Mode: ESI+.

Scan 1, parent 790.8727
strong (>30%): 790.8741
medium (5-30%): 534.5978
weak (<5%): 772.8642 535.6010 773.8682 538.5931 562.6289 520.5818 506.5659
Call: Tentatively N,N-dioctadecyloctadecan-1-amine oxide, CCCCCCCCCCCCCCCCCC[N+]([O-])(CCCCCCCCCCCCCCCCCC)CCCCCCCCCCCCCCCCCC or a related isomer (C54H111NO, [M+H]+). Confidence 0.60. Observed at 72.6 min.
Candidates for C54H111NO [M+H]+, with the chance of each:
  0.60 N,N-dioctadecyloctadecan-1-amine oxide, CCCCCCCCCCCCCCCCCC[N+]([O-])(CCCCCCCCCCCCCCCCCC)CCCCCCCCCCCCCCCCCC
  0.40 not listed
Assigned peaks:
  506.5659: C35H72N+
  520.5818: C36H74N+
  534.5978: C37H76N+
  538.5931: C36H76NO+
  562.6289: C39H80N+
  772.8642: C54H110N+ loss of H2O
  790.8741: precursor

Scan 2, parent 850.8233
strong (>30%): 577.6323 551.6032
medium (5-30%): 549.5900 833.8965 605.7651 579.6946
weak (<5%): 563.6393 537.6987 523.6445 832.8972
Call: Ion formula probably C54H108NO5+. This scan alone may not settle the call. Observed at 72.6 min.

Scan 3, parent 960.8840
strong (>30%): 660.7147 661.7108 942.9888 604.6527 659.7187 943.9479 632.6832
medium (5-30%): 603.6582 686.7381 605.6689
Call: Ion formula probably C61H116NO6+. What was isolated is the M+2 isotope of that ion. Observed at 72.6 min.

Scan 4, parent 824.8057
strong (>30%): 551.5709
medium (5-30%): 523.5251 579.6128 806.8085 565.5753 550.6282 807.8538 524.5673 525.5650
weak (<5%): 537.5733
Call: Ion formula probably C52H106NO5+. This scan alone may not settle the call. Observed at 72.8 min.

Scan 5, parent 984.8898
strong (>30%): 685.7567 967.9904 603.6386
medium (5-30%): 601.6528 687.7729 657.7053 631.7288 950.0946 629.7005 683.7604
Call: Ion formula C63H118NO6+; adduct and structure open. Class: Glycerolipids. This scan alone may not settle the call. Confidence 0.97. Observed at 72.6 min.
Assigned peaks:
  685.7567: C49H97+
  687.7729: C49H99+

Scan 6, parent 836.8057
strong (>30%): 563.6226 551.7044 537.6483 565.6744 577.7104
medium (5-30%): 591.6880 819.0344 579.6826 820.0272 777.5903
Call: Ion formula probably C53H106NO5+. This scan alone may not settle the call. Observed at 72.9 min.

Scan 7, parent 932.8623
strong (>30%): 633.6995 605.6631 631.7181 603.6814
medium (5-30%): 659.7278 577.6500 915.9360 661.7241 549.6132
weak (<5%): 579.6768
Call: Ion formula probably C59H114NO6+. This scan alone may not settle the call. Observed at 72.6 min.

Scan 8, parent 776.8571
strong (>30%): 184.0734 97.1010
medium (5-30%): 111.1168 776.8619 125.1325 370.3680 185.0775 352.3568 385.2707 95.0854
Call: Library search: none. Formula: undetermined. By mass alone: 125.1325 C9H17+, 111.1168 C8H15+, 97.1010 C7H13+, 95.0854 C7H11+. Observed at 72.9 min.

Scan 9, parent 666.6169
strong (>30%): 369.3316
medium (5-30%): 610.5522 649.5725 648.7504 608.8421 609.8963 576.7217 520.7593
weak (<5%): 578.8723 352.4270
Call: Ion formula probably C45H80NO2+. This scan alone may not settle the call. Observed at 72.6 min.

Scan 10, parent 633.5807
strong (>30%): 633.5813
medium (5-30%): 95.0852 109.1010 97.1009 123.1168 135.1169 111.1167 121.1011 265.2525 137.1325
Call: Ion formula probably C41H77O4+. Confidence 0.81. Observed at 72.6 min.
Assigned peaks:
  95.0852: C7H11+
  97.1009: C7H13+
  109.1010: C8H13+
  111.1167: C8H15+
  121.1011: C9H13+
  123.1168: C9H15+
  135.1169: C10H15+
  137.1325: C10H17+
  265.2525: C18H33O+
  633.5813: precursor

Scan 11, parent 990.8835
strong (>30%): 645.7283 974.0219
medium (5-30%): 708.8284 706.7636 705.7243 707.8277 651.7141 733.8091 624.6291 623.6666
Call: Ion formula probably C65H116NO5+. This scan alone may not settle the call. Observed at 72.8 min.

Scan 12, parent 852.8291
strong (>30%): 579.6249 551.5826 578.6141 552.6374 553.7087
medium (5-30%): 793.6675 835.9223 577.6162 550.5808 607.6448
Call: Ion formula probably C54H108NO5+. What was isolated is the M+2 isotope of that ion. Observed at 72.8 min.

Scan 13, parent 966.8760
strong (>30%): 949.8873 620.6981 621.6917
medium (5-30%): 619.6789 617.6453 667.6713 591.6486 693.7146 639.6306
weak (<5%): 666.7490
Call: Ion formula probably C63H114NO5+. What was isolated is the M+2 isotope of that ion. Observed at 72.7 min.

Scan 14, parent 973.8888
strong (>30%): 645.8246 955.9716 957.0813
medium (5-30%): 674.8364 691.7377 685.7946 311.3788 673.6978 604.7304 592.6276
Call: Ion formula C61H117N2O6+; adduct and structure open. Another ion of the same compound would help confirm this. Observed at 72.6 min.

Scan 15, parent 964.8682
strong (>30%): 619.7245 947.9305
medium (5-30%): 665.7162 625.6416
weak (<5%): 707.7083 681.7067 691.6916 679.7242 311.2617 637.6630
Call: Ion formula probably C63H114NO5+. Observed at 72.7 min.

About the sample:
Organism or sample type: Homo sapiens
MS platform: LTQ Orbitrap Velos
Study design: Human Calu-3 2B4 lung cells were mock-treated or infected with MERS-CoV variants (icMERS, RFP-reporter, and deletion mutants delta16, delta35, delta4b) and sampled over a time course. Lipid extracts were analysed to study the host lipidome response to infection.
This injection: treatment: MERS-CoV delta4b mutant infection; method: lipidomics, positive mode; time: 0 hours; material: Calu-3 2B4 cells
Study: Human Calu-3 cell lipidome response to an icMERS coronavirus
